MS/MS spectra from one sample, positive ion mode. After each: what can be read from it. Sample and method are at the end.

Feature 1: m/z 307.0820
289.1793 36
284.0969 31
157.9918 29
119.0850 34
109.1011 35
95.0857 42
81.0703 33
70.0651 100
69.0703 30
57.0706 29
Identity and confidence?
Best ion formula, uncertain: C16H11N4O3+. This spectrum alone may not be enough to confirm it. tR 5.4 min.

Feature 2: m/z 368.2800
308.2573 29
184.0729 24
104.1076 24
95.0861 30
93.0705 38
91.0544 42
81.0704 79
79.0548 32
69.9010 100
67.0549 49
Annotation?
The ion is C21H38NO4+. tR 5.4 min.
Fragment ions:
  308.2573 C19H34NO2+ loss of C2H4O2
  104.1076 C5H14NO+
  95.0861 C7H11+
  93.0705 C7H9+
  91.0544 C7H7+
  81.0704 C6H9+
  79.0548 C6H7+
  67.0549 C5H7+

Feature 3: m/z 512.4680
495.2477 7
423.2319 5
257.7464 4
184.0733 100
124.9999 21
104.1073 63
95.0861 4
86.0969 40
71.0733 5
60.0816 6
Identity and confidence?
Small ions: 104.1073 C5H14NO+, 86.0969 C5H12N+, 60.0816 C3H10N+. tR 5.4 min.

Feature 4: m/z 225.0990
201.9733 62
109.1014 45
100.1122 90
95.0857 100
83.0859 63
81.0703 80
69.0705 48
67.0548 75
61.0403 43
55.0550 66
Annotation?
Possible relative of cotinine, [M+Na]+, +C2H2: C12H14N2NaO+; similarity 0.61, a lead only. Small ions: 109.1014 C8H13+, 100.1122 C6H14N+, 95.0857 C7H11+, 83.0859 C6H11+, 81.0703 C6H9+, 69.0705 C5H9+, 67.0548 C5H7+, 55.0550 C4H7+. tR 5.4 min.

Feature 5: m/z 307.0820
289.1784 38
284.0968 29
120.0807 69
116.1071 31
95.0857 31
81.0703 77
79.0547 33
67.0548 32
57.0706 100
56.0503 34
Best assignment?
Best ion formula, uncertain: C16H11N4O3+. This spectrum alone may not be enough to confirm it. tR 5.4 min.

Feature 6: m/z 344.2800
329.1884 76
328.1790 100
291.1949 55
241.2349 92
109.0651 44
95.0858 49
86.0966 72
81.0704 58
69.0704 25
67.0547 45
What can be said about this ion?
Best ion formula, uncertain: C19H38NO4+. tR 5.4 min.
Fragment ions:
  109.0651 C7H9O+
  95.0858 C7H11+
  86.0966 C5H12N+
  81.0704 C6H9+
  69.0704 C5H9+
  67.0547 C5H7+

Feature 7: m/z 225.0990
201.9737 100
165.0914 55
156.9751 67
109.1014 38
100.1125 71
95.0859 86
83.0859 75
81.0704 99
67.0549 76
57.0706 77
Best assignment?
Small ions: 109.1014 C8H13+, 100.1125 C6H14N+, 95.0859 C7H11+, 83.0859 C6H11+, 81.0704 C6H9+, 67.0549 C5H7+, 57.0706 C4H9+. tR 5.5 min.

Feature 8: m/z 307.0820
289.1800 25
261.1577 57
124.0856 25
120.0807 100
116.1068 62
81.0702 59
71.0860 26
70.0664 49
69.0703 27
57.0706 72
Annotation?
Best ion formula, uncertain: C16H11N4O3+. This spectrum alone may not be enough to confirm it. tR 5.5 min.

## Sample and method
Organism or sample type: Papio
Acquired on: Q Exactive
Preparation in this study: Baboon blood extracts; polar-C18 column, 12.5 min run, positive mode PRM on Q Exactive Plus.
Material: blood
Method: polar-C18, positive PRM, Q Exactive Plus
Dataset: Massive UTEP BB Pos PRM 04192019
